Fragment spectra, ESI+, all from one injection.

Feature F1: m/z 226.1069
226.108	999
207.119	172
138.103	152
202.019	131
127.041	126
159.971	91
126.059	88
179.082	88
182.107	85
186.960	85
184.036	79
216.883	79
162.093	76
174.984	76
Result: Tentative composition C11H16NO4+. This ion alone may not settle the call. RT 1.6 min.

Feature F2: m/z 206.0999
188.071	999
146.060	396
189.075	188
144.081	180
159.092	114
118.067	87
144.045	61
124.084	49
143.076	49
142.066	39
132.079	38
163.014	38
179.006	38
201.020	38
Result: Likely Tryptophan, NC(Cc1c[nH]c2ccccc12)C(=O)O (C11H12N2O2, [M+H]+). What was isolated is the M+1 isotope of that ion. RT 1.6 min.

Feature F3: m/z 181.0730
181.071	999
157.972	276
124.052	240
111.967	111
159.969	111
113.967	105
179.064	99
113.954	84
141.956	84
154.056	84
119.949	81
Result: Tentative composition C7H9N4O2+. This scan alone may not settle the call. RT 1.7 min.

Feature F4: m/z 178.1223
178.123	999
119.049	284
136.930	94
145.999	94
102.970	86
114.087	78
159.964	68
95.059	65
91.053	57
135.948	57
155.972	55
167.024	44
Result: Ion formula C11H16NO+; adduct and structure open. RT 1.8 min.

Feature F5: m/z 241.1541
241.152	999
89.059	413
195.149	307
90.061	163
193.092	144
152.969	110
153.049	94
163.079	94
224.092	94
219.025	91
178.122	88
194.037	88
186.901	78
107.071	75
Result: Tentative composition C12H21N2O3+. RT 1.8 min.

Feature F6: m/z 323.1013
277.097	999	C17H13N2O2+ (loss of CH2O2)
251.079	289
295.104	260
189.044	131
226.039	90
278.093	90
171.141	83
252.175	69
136.017	67
161.012	65
301.089	65
302.166	65
145.016	62
174.982	62
Result: C18H15N2O4+; most likely C18H14N2O4 as [M+H]+. No structure assigned. This scan alone may not settle the call. RT 1.9 min.

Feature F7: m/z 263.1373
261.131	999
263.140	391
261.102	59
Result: Tentative composition C12H20N2NaO3+. This ion alone may not settle the call. RT 1.9 min.

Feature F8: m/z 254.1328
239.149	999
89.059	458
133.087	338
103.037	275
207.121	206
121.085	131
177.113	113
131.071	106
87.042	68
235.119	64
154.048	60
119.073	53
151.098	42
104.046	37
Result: By mass alone: 121.085 C5H13O3+, 89.059 C4H9O2+. Commonly read as 89.059 (polyethylene glycol unit), though other structures fit. RT 1.9 min.

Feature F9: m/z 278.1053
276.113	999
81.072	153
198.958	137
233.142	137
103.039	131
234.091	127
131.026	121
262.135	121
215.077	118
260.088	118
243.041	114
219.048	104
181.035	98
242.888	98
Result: By mass alone: 103.039 C4H7O3+. RT 1.9 min.

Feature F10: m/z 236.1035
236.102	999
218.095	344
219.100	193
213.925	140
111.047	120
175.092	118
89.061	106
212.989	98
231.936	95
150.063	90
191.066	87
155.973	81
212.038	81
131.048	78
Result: Tentative composition C11H14N3O3+. This scan alone may not settle the call. RT 1.9 min.

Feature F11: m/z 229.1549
116.071	999	C5H10NO2+
229.154	646	C11H21N2O3+ precursor
86.096	475	C5H12N+
215.057	59
175.143	53	C8H19N2O2+ (loss of C3H2O)
227.126	53
93.065	51	C2H9N2O2+
98.066	50
176.978	50
140.031	48
128.073	44
91.053	41	C7H7+
114.084	41
124.990	39
Result: [M+H]+ of C11H20N2O3; a weak lead is H-Ile-Pro-OH, CCC(C)C(N)C(=O)N1CCCC1C(=O)O or something close to it. Class: Carboxylic acids and derivatives. RT 1.9 min.
Chance of each structure for C11H20N2O3 [M+H]+: 22% H-Ile-Pro-OH, CCC(C)C(N)C(=O)N1CCCC1C(=O)O; 11% Leucylproline, CC(C)CC(N)C(=O)N1CCCC1C(=O)O; 67% something else

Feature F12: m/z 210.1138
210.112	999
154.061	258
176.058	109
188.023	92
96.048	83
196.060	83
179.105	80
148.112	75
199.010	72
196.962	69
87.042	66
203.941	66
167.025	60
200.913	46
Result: Tentative composition C11H16NO3+. This scan alone may not settle the call. RT 2.0 min.

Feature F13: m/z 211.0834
211.083	999	C8H11N4O3+ precursor
154.062	122	C6H8N3O2+ (loss of C2H3NO)
196.059	39	C7H8N4O3+•
126.065	38	C5H8N3O+ (loss of C3H3NO2)
143.996	15
175.096	14
79.055	13	C6H7+
175.030	12
102.979	11
197.064	10
195.037	10
201.138	10
139.036	9
198.040	9
Result: Tentatively 1,3,7-trimethyluric acid, Cn1c(=O)c2c(nc(O)n2C)n(C)c1=O (C8H10N4O3, [M+H]+). Class: Imidazopyrimidines. RT 2.0 min.
Chance of each structure for C8H10N4O3 [M+H]+: 58% 1,3,7-trimethyluric acid, Cn1c(=O)c2c(nc(O)n2C)n(C)c1=O; 17% 1,7,9-trimethyl-3H-purine-2,6,8-trione, Cn1c(=O)[nH]c2c(c1=O)n(C)c(=O)n2C; 9% 1,3,9-trimethyluric acid, Cn1c(=O)c2[nH]c(=O)n(C)c2n(C)c1=O; 16% something else

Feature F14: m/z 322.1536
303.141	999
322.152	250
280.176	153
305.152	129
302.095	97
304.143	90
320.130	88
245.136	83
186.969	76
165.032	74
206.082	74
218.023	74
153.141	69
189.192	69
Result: Tentative composition C19H20N3O2+. This scan alone may not settle the call. RT 2.0 min.

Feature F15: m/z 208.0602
162.055	999	C9H8NO2+ (loss of CH2O2)
208.060	554	C10H10NO4+ precursor
190.050	191	C10H8NO3+ (loss of H2O)
163.056	159
144.045	58
134.057	52
157.103	35
Result: C10H10NO4+; most likely C10H9NO4 as [M+H]+. No structure assigned. This scan alone may not settle the call. RT 2.1 min.

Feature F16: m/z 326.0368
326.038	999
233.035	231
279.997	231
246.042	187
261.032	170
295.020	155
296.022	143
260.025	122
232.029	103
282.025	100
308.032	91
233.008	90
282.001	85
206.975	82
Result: Tentative composition C11H12N5O3S2+. RT 2.1 min.

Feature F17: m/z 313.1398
278.104	999
236.090	899
253.118	857	C12H17N2O4+ (loss of C2H4O2)
313.141	496	C14H21N2O6+ precursor
260.090	376	C14H14NO4+ (loss of 2 H2O + NH3)
192.101	368	C11H14NO2+
235.106	362	C12H15N2O3+ (loss of C2H6O3)
250.107	340	C13H16NO4+ (loss of CH5NO2)
208.098	303
295.127	223	C14H19N2O5+ (loss of H2O)
296.119	203
279.109	162
237.106	119	C8H17N2O6+ (loss of C6H4)
150.055	114	C8H8NO2+
Result: C14H21N2O6+; most likely C14H20N2O6 as [M+H]+. No structure assigned. RT 2.2 min.

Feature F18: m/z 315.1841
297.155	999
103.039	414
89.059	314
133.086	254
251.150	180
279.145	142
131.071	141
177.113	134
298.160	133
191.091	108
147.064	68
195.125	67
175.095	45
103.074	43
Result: Likely magnesium adduct ion: MgC15H31O3S+. RT 2.2 min.

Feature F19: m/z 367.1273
321.123	999	C19H17N2O3+ (loss of CH2O2)
277.094	225	C14H15NO5+•
207.053	212	C10H9NO4+•
233.075	82
189.045	80
365.179	68
251.045	65
334.134	61
221.127	58
322.128	58
295.105	57
251.076	56
349.126	56
225.064	53	C13H9N2O2+
Result: C20H19N2O5+; most likely C20H18N2O5 as [M+H]+. No structure assigned. This scan alone may not settle the call. RT 2.2 min.

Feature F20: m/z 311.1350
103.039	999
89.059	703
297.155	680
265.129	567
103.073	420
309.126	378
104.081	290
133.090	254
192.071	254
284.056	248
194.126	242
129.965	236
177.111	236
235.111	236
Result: Tentative composition C12H23O9+. This scan alone may not settle the call. Much of the strong signal is not assigned to this ion. RT 2.2 min.

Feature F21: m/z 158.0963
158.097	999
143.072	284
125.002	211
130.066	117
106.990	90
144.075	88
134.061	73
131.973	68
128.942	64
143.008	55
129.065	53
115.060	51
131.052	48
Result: Tentative composition C11H12N+. Possibly formed in the source. RT 2.2 min.

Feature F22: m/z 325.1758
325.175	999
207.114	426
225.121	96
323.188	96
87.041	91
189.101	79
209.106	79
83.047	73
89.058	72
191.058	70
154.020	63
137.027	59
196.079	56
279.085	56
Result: Tentative composition C16H25N2O5+. This scan alone may not settle the call. RT 2.3 min.

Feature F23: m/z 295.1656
295.165	999	C15H23N2O4+ precursor
195.114	151	C10H15N2O2+
133.075	47	C8H9N2+
249.148	25
168.089	24	C8H12N2O2+•
197.125	23
160.075	20	C10H10NO+
89.057	19
215.964	19
165.047	19
132.086	18
261.086	18
149.058	17
261.119	17
Result: C15H23N2O4+; most likely C15H22N2O4 as [M+H]+. No structure assigned. This scan alone may not settle the call. RT 2.3 min.

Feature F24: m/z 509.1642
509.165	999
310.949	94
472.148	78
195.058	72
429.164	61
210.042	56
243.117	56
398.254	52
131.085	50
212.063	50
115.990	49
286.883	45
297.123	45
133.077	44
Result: Tentative composition C22H30NaO12+. This scan alone may not settle the call. RT 2.3 min.

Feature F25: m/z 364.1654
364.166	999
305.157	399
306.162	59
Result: Ion formula C21H22N3O3+; adduct and structure open. This scan alone may not settle the call. RT 2.4 min.

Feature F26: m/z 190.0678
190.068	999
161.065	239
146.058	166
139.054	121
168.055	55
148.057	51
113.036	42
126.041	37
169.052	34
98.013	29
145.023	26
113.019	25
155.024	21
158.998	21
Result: Losses from the precursor: C2H2O to 148.057. RT 2.4 min.

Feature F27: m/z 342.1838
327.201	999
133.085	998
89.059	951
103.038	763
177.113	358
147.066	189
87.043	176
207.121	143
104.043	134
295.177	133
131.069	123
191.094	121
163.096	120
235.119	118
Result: Likely magnesium adduct ion: MgC18H28N3S+. RT 2.4 min.

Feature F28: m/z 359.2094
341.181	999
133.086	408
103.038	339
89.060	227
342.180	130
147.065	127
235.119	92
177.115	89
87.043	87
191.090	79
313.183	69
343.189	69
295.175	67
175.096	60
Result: Likely magnesium adduct ion: MgC17H35O4S+. RT 2.4 min.

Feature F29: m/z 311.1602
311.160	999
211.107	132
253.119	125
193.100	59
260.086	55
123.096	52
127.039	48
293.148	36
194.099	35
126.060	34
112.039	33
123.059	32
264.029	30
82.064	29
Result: Tentative formulas, best first: C15H23N2O5+ 0.66. If right, neutral C15H22N2O5, [M+H]+. Assuming C15H23N2O5+: main product ions: 293.148 C15H21N2O4+, 253.119 C12H17N2O4+, 211.107 C10H15N2O3+, 127.039 C6H7O3+, 112.039 C5H6NO2+, 82.064 C5H8N+. Losses from the precursor: H2O to 293.148. RT 2.4 min.

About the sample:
Organism or sample type: Homo sapiens
Mass spectrometer: maXis
Preparation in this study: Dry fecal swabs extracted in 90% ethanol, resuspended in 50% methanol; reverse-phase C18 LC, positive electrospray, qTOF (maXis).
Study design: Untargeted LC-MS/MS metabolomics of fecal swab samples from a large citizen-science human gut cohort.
Material: feces
Clinical group: unhealthy (not otherwise specified)
Extract: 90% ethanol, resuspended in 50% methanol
Dataset: AmericanGut3K dataset
Repository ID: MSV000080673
